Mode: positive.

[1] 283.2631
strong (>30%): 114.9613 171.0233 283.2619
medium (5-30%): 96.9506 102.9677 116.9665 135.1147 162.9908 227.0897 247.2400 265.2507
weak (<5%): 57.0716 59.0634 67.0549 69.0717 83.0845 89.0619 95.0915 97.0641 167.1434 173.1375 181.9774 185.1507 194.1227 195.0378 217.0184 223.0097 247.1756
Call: Composition C18H35O2+; not identified further. Some main peaks are unassigned, so the spectrum may be mixed. RT = 3.2 min

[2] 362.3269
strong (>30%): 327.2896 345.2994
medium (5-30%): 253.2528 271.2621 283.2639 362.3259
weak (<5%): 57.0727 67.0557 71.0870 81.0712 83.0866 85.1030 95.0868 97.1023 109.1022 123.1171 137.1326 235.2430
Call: Likely the lipid MG 17:0 (C20H40O4, [M+NH4]+). Confidence 0.83. RT = 3.2 min.
Peaks: 71.0870 = C5H11+; 95.0868 = C7H11+; 253.2528 = C17H33O+; 271.2621 = C17H35O2+; 283.2639 = C18H35O2+; 327.2896 = C20H39O3+; 345.2994 = C20H41O4+; 362.3259 = C20H44NO4+ precursor

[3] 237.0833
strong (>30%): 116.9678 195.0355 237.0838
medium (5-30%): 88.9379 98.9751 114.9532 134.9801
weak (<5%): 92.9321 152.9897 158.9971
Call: Reads as calcium adduct ion (CaC8H21O3S+). Confidence 0.93. RT = 3.2 min

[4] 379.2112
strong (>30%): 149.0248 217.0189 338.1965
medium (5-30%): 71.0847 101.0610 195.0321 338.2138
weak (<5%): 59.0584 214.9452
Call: Ion formula probably C21H31O6+. This scan alone may not settle the call. RT = 3.3 min

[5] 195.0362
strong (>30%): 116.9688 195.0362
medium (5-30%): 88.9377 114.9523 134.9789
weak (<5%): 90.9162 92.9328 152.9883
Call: Likely inorganic or metal-containing ion. Confidence 0.80. RT = 3.2 min

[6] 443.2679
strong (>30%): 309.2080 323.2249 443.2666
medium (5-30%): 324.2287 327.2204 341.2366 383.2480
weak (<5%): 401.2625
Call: Neutral losses: C2H4O2 to 383.2480. Ranked ion formulas (unconfirmed): C21H39N4O4S+ 0.14. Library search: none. RT = 3.3 min

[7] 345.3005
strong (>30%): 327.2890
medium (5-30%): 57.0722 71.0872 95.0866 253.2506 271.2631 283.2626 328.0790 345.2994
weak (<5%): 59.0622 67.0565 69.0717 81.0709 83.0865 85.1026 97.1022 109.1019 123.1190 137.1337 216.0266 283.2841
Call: A weak lead: MG 17:0, C20H40O4, [M+H]+. Confidence 0.62. RT = 3.2 min.
Peaks: 85.1026 = C6H13+; 95.0866 = C7H11+; 271.2631 = C17H35O2+; 283.2626 = C18H35O2+; 327.2890 = C20H39O3+; 345.2994 = C20H41O4+ precursor

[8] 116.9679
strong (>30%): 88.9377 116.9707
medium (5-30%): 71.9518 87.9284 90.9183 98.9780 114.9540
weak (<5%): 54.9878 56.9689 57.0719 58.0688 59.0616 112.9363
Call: Likely inorganic or metal-containing ion. Confidence 0.80. RT = 3.2 min

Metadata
Source: Homo sapiens
Study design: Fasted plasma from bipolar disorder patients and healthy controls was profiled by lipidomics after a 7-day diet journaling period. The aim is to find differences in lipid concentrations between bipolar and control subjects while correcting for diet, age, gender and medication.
Sample: material: fasted plasma; method: positive mode QTOF; clinical group: bipolar disorder (type I)
Dataset: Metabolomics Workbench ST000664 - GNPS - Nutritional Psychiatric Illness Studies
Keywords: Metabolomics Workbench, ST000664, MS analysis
